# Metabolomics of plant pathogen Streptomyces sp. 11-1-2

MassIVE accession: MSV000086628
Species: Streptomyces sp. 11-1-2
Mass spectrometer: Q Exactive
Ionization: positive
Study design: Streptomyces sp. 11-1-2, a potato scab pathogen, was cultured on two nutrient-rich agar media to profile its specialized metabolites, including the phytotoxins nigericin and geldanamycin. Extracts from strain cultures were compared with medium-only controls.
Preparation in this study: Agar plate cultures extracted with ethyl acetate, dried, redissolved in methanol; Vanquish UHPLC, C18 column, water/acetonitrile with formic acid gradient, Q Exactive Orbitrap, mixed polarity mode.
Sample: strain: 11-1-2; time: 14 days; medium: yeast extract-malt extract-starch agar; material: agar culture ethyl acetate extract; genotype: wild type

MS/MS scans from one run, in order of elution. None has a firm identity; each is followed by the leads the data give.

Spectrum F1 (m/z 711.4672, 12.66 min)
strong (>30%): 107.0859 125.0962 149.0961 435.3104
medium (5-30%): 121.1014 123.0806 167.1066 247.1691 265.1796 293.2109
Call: Candidate ion formulas, none certain: C39H67O11+ 0.78. The first would be C39H66O11 as [M+H]+. If C39H67O11+: fragment formulas: 435.3104 C26H43O5+, 293.2109 C18H29O3+, 265.1796 C16H25O3+, 247.1691 C16H23O2+, 167.1066 C10H15O2+, 149.0961 C10H13O+, 125.0962 C8H13O+, 123.0806 C8H11O+, 121.1014 C9H13+, 107.0859 C8H11+.

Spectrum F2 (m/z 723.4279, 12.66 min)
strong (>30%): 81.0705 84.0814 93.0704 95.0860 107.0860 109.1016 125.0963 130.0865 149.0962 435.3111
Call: By mass alone: 149.0962 C10H13O+, 130.0865 C6H12NO2+, 125.0963 C8H13O+, 109.1016 C8H13+, 107.0860 C8H11+, 95.0860 C7H11+, 93.0704 C7H9+, 84.0814 C5H10N+. Often a marker: 84.0814 (lysine or pipecolate immonium); isomers are possible. Candidate ion formulas, none certain: C34H63N2O14+ 0.20.

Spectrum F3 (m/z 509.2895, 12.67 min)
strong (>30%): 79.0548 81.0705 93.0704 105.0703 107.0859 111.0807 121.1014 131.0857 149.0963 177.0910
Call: Candidate ion formulas, none certain: C31H41O6+ 0.73. If C31H41O6+: fragment formulas: 177.0910 C11H13O2+, 149.0963 C10H13O+, 131.0857 C10H11+, 121.1014 C9H13+, 111.0807 C7H11O+, 107.0859 C8H11+, 105.0703 C8H9+, 93.0704 C7H9+, 81.0705 C6H9+, 79.0548 C6H7+.

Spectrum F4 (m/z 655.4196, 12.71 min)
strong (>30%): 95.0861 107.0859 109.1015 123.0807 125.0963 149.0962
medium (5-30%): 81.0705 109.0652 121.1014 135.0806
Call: Ion formula probably C37H60NaO8+. A better scan would help confirm this.
Assigned peaks: 149.0962 = C10H13O+; 135.0806 = C9H11O+; 125.0963 = C8H13O+; 123.0807 = C8H11O+; 121.1014 = C9H13+; 109.1015 = C8H13+; 109.0652 = C7H9O+; 107.0859 = C8H11+; 95.0861 = C7H11+; 81.0705 = C6H9+

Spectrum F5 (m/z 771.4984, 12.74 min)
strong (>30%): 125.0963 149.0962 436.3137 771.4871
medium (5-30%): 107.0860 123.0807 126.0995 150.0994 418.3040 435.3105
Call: By mass alone: 149.0962 C10H13O+, 125.0963 C8H13O+, 123.0807 C8H11O+, 107.0860 C8H11+.

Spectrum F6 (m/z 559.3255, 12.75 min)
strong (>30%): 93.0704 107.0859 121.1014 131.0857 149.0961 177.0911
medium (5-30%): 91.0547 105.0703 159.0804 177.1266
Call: By mass alone: 159.0804 C11H11O+, 149.0961 C10H13O+, 131.0857 C10H11+, 121.1014 C9H13+, 107.0859 C8H11+, 105.0703 C8H9+, 93.0704 C7H9+, 91.0547 C7H7+. Often a marker: 91.0547 (benzyl or tropylium); isomers are possible. Candidate ion formulas, none certain: C32H47O8+ 0.38; C24H51N2O10S+ 0.09.

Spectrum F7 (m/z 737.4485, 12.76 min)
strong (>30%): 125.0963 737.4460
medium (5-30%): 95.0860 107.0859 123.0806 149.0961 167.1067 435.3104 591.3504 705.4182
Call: Ion formula probably C40H65O12+.
Assigned peaks: 737.4460 = precursor; 435.3104 = C26H43O5+; 167.1067 = C10H15O2+; 149.0961 = C10H13O+; 125.0963 = C8H13O+; 123.0806 = C8H11O+; 107.0859 = C8H11+; 95.0860 = C7H11+
Ranked candidates for C40H66O13 [M+H-H2O]+: Laidlomycin propionate, CCC(=O)OCC1(O)OC(C2CC(C)C(C3(C)CCC(C4(C)CCC5(CC(O)C(C)C(C(C)C(OC(=O)CC)C(C)C(=O)O)O5)O4)O3)O2)C(C)CC1C 0.24; other 0.76

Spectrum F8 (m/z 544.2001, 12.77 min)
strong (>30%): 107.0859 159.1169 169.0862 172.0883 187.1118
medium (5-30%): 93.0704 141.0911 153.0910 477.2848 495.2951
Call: Candidate ion formulas, none certain: C28H34NO8S+ 0.69. The first would be C28H33NO8S as [M+H]+. If C28H34NO8S+: assigned ions: 187.1118 C13H15O+, 169.0862 C9H13O3+, 159.1169 C12H15+, 153.0910 C9H13O2+, 141.0911 C8H13O2+, 107.0859 C8H11+, 93.0704 C7H9+.
